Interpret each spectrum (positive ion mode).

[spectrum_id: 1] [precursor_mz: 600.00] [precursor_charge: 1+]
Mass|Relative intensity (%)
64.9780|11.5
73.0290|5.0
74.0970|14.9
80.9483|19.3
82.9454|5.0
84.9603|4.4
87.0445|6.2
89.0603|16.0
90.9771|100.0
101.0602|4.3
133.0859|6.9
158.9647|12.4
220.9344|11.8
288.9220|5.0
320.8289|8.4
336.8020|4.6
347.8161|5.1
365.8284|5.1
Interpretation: Likely inorganic or metal-containing ion. Confidence 0.80. tR 14.0 min.

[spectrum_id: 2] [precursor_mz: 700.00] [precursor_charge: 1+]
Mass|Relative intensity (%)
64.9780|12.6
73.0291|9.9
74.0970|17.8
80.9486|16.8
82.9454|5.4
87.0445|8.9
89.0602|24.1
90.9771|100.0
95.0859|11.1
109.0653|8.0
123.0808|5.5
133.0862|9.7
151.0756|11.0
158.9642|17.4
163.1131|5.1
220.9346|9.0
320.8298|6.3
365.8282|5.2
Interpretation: Likely inorganic or metal-containing ion. This scan alone may not settle the call. Confidence 0.78. tR 14.0 min.

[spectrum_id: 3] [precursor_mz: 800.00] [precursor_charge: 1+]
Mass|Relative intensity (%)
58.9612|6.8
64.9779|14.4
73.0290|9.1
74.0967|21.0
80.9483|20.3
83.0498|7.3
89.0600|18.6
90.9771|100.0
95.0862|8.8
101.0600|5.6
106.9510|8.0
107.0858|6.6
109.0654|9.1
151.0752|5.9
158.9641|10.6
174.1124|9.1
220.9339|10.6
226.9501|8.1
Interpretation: Fragments with one fitting formula: 174.1124 C8H16NO3+, 109.0654 C7H9O+, 107.0858 C8H11+, 101.0600 C5H9O2+, 95.0862 C7H11+, 89.0600 C4H9O2+, 83.0498 C5H7O+, 74.0967 C4H12N+, 73.0290 C3H5O2+. Possible markers: 89.0600 (polyethylene glycol unit). No formula scored well. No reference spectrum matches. tR 14.0 min.

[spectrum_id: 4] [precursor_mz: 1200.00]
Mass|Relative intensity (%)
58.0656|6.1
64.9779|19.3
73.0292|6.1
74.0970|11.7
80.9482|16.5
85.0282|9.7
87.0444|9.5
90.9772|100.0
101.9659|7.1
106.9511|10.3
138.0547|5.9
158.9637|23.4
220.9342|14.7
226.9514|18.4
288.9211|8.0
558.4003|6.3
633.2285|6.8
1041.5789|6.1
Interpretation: Fragments with one fitting formula: 138.0547 C7H8NO2+, 87.0444 C4H7O2+, 85.0282 C4H5O2+, 74.0970 C4H12N+, 58.0656 C3H8N+. No formula scored well. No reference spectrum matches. tR 14.0 min.

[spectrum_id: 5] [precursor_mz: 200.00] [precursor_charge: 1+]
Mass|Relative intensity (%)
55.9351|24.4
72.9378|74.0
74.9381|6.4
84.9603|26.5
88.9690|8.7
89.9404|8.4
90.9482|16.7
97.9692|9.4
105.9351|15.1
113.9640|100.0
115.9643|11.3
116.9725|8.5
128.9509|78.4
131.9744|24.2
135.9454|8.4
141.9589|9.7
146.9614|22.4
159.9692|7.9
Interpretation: Likely inorganic or metal-containing ion. Confidence 0.80. tR 14.0 min.

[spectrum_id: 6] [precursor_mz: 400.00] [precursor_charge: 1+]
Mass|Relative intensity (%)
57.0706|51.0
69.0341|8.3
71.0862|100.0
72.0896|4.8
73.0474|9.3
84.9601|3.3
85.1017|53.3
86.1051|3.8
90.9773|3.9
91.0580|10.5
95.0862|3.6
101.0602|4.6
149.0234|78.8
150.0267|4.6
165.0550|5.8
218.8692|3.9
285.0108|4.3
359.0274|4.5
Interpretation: Likely inorganic or metal-containing ion. This scan alone may not settle the call. Confidence 0.78. tR 14.0 min.

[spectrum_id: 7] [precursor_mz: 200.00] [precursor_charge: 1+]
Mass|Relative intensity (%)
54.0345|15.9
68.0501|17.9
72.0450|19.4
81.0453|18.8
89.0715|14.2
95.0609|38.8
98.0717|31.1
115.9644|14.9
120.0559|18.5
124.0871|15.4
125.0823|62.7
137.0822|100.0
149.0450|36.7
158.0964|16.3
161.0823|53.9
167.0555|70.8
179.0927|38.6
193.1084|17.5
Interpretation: Likely inorganic or metal-containing ion. This scan alone may not settle the call. Confidence 0.78. tR 14.1 min.

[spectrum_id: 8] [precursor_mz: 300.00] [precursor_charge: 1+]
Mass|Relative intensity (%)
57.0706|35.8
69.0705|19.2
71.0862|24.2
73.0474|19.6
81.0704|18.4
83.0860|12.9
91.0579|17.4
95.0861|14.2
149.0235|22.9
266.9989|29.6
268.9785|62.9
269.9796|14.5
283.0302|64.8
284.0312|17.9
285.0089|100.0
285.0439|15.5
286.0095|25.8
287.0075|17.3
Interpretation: Likely inorganic or metal-containing ion. This scan alone may not settle the call. Confidence 0.78. tR 14.1 min.

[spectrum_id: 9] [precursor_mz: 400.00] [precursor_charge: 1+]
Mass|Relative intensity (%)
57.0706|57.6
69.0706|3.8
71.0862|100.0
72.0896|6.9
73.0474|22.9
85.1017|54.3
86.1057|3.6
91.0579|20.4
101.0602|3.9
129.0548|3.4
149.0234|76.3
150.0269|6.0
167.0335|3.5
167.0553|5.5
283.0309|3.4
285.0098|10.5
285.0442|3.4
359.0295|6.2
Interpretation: Likely inorganic or metal-containing ion. This scan alone may not settle the call. Confidence 0.78. tR 14.1 min.

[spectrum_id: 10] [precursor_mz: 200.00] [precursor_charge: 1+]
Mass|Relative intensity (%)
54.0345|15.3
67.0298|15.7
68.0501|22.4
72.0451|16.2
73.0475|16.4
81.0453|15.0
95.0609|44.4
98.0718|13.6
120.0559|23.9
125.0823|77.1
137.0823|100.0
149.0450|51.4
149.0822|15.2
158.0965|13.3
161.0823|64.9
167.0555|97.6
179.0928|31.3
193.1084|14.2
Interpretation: Likely inorganic or metal-containing ion. This scan alone may not settle the call. Confidence 0.78. tR 14.1 min.

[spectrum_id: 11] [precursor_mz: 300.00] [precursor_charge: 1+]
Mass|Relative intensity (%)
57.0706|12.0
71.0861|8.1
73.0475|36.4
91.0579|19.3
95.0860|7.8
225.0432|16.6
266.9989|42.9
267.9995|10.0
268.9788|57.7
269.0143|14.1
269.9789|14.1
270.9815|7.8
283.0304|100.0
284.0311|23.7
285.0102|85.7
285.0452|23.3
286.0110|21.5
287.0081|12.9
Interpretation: Likely inorganic or metal-containing ion. This scan alone may not settle the call. Confidence 0.78. tR 14.1 min.

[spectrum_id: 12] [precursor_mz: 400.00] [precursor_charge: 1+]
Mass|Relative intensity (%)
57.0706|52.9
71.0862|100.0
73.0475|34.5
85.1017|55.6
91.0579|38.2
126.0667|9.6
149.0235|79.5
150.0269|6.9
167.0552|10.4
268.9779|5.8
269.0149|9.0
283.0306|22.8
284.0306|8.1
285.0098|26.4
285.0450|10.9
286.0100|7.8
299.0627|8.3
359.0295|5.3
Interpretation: Likely inorganic or metal-containing ion. This scan alone may not settle the call. Confidence 0.78. tR 14.1 min.

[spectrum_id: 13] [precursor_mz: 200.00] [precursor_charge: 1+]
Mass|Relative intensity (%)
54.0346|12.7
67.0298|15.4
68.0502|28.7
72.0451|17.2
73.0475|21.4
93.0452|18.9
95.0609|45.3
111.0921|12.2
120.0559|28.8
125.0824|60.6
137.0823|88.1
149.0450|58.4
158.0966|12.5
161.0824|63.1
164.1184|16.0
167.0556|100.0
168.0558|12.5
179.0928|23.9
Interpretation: Likely inorganic or metal-containing ion. This scan alone may not settle the call. Confidence 0.78. tR 14.2 min.

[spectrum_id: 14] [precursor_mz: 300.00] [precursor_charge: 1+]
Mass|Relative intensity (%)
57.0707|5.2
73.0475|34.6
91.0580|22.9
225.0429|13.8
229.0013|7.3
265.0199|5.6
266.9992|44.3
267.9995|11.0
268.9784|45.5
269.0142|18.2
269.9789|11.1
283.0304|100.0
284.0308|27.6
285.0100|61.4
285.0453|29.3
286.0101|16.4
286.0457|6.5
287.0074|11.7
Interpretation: Likely inorganic or metal-containing ion. This scan alone may not settle the call. Confidence 0.78. tR 14.2 min.

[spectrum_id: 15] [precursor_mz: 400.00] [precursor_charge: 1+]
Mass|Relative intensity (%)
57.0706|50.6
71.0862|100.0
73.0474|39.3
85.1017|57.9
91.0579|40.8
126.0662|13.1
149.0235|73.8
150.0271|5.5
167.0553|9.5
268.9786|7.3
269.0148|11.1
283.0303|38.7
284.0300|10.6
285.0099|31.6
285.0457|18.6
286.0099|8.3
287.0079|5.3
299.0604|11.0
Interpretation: Likely inorganic or metal-containing ion. This scan alone may not settle the call. Confidence 0.78. tR 14.2 min.

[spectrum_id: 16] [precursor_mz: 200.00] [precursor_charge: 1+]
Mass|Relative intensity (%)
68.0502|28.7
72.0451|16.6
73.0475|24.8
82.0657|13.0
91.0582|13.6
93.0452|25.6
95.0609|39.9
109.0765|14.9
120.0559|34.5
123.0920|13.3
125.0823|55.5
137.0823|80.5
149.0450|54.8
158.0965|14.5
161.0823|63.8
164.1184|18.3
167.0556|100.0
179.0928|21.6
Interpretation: No formula scored well. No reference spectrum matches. tR 14.2 min.

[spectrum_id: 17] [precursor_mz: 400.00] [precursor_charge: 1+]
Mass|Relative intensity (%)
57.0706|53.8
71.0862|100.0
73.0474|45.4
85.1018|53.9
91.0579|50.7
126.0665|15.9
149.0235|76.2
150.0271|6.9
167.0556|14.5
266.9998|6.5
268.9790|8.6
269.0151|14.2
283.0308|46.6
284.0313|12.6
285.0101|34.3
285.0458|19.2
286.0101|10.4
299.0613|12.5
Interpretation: Fragments with one fitting formula: 126.0665 C5H8N3O+, 85.1018 C6H13+, 71.0862 C5H11+. No formula scored well. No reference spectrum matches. tR 14.2 min.

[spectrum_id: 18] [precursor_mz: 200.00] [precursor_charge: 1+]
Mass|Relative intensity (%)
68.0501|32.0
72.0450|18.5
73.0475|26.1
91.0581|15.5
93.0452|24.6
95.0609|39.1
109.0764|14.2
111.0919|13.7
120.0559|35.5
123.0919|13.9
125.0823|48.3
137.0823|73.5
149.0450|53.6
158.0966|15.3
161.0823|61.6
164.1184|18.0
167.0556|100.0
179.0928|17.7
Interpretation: No formula scored well. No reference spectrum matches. tR 14.3 min.

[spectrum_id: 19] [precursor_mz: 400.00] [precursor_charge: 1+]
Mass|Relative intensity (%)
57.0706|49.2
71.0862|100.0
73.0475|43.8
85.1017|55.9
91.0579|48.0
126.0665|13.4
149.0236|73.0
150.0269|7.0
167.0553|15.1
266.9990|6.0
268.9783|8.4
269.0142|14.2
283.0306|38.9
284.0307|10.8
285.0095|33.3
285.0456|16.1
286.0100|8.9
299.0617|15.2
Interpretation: Fragments with one fitting formula: 126.0665 C5H8N3O+, 85.1017 C6H13+, 71.0862 C5H11+. No formula scored well. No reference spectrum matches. tR 14.3 min.

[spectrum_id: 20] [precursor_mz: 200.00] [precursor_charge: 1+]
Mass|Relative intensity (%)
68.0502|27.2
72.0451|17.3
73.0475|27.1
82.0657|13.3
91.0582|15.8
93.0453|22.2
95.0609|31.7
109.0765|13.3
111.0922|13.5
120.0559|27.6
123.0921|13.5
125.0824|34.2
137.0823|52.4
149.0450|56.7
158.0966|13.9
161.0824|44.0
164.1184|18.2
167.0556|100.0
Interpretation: No formula scored well. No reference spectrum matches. tR 14.3 min.

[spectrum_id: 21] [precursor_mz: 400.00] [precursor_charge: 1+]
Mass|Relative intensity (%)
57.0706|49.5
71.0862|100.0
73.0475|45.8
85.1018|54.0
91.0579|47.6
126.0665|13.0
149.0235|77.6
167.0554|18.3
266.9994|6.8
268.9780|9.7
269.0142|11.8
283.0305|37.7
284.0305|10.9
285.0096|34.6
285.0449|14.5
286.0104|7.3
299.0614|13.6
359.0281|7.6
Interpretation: Fragments with one fitting formula: 126.0665 C5H8N3O+, 85.1018 C6H13+, 71.0862 C5H11+. No formula scored well. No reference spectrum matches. tR 14.3 min.

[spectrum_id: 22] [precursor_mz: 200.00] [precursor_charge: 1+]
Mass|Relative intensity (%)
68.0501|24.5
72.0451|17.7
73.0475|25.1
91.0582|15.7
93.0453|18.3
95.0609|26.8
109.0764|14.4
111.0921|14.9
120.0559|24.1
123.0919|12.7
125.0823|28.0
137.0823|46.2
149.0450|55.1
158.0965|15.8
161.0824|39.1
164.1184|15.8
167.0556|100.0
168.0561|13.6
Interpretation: No formula scored well. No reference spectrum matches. tR 14.3 min.

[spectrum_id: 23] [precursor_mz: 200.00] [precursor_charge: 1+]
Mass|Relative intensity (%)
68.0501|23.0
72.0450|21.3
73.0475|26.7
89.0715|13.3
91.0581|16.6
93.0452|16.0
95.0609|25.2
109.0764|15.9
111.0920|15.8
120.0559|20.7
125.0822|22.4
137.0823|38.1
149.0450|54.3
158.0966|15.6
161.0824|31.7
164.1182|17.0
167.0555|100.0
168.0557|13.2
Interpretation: No formula scored well. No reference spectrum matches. tR 14.4 min.

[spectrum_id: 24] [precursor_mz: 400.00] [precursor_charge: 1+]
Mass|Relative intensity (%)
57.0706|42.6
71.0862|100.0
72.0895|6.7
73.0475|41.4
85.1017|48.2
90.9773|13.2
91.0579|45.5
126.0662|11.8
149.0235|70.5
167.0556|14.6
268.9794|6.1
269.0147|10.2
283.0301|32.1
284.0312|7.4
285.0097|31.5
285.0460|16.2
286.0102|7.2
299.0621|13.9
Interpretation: Fragments with one fitting formula: 126.0662 C5H8N3O+, 85.1017 C6H13+, 71.0862 C5H11+. No formula scored well. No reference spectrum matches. tR 14.4 min.

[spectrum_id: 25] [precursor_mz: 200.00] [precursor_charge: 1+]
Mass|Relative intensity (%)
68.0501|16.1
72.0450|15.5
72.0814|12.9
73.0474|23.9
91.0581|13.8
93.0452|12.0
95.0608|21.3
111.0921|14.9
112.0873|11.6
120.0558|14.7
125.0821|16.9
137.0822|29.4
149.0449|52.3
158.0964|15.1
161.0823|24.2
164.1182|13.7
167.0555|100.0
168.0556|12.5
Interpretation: No formula scored well. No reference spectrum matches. tR 14.4 min.

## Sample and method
MS platform: Q Exactive HF
Study design: A mixture of natural product standards was analysed with three acquisition modes: data-dependent MS/MS, data-independent (SWATH) and all-ion fragmentation. The design compares acquisition methods with triplicate injections.
Preparation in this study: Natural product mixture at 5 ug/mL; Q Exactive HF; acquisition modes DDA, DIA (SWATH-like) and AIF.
Dose: 5 ug/mL
Material: mixture of natural product standards
Run type: standard
Method: data-independent acquisition (DIA/SWATH), Q Exactive HF
Project: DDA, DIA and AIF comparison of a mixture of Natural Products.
